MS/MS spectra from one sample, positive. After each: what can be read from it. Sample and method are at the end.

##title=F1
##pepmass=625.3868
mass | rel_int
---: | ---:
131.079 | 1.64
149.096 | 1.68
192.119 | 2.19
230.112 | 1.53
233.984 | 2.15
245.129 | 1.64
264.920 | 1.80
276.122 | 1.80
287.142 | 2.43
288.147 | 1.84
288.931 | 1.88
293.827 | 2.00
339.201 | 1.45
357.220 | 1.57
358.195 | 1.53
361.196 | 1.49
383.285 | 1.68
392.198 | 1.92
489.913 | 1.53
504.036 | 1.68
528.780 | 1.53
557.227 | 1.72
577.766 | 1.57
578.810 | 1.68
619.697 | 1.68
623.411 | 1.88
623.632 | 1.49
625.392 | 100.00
Ion formula probably C32H58NaO10+. Another ion of the same compound would help confirm this. Retention 5.3 min.

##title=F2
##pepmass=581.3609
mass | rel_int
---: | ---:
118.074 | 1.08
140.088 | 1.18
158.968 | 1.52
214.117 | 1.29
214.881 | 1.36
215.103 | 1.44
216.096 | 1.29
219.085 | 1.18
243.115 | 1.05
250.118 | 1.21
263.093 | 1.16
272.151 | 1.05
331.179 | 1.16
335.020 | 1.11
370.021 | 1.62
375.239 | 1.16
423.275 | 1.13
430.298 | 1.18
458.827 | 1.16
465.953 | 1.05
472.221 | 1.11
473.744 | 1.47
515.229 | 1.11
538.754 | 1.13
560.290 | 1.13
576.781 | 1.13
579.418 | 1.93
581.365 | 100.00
Ion formula probably C30H54NaO9+. Another ion of the same compound would help confirm this. Retention 5.3 min.

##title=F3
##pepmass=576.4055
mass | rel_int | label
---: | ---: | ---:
133.088 | 23.27 | C6H13O3+
134.086 | 10.07 | 
149.091 | 9.83 | 
163.125 | 11.51 | 
166.095 | 11.03 | 
171.106 | 11.27 | 
193.041 | 11.03 | 
199.007 | 11.99 | C4H7O9+
205.093 | 11.51 | 
209.128 | 9.83 | 
221.137 | 14.87 | C10H21O5+
233.185 | 14.15 | 
251.129 | 10.31 | C14H19O4+
255.100 | 12.47 | C16H15O3+
258.103 | 10.07 | 
263.106 | 14.15 | C18H15O2+
299.180 | 12.95 | C23H23+
309.184 | 20.86 | C21H25O2+
322.230 | 11.27 | 
366.945 | 10.07 | 
388.207 | 10.55 | 
432.746 | 10.31 | 
447.268 | 27.59 | 
559.379 | 100.00 | C30H55O9+ (loss of NH3)
560.381 | 24.69 | 
561.385 | 15.34 | 
574.069 | 13.67 | 
576.411 | 96.39 | precursor
Tentatively Anapoe-X-114, CC(C)(C)CC(C)(C)c1ccc(OCCOCCOCCOCCOCCOCCOCCOCCO)cc1 (C30H54O9, [M+NH4]+). This scan alone may not settle the call. Retention 5.3 min.
Candidates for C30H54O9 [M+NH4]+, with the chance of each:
Anapoe-X-114, CC(C)(C)CC(C)(C)c1ccc(OCCOCCOCCOCCOCCOCCOCCOCCO)cc1 (0.66)
CCCCCCCCc1ccc(OCCOCCOCCOCCOCCOCCOCCOCCO)cc1 (0.03)
not listed (0.31)

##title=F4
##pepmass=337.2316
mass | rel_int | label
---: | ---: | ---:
149.092 | 5.36 | C8H14NaO+ (loss of C10H20O3)
235.130 | 100.00 | C12H20NaO3+ (loss of C6H14O)
236.134 | 15.04 | 
319.221 | 5.18 | C18H32NaO3+ (loss of H2O)
337.235 | 26.98 | precursor
A weak lead: FA 18:1;O2, C18H34O4, [M+Na]+. Retention 6.2 min.

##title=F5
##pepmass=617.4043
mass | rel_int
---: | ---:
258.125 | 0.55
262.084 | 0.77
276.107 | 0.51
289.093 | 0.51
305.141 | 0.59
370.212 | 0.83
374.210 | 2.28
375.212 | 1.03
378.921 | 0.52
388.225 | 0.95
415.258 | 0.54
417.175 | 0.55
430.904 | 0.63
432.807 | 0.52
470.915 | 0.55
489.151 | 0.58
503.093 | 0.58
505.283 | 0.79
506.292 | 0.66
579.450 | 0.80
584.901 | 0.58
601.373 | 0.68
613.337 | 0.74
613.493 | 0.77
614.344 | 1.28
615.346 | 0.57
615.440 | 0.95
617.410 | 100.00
Ion formula probably C36H57O8+. Another ion of the same compound would help confirm this. Retention 11.0 min.

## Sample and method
Sample origin: Cyanobacteria
MS platform: maXis
Preparation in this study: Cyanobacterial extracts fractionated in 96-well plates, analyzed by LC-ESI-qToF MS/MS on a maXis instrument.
Method: LC-ESI-qToF MS/MS, maXis
Dataset: Cyanobacteria
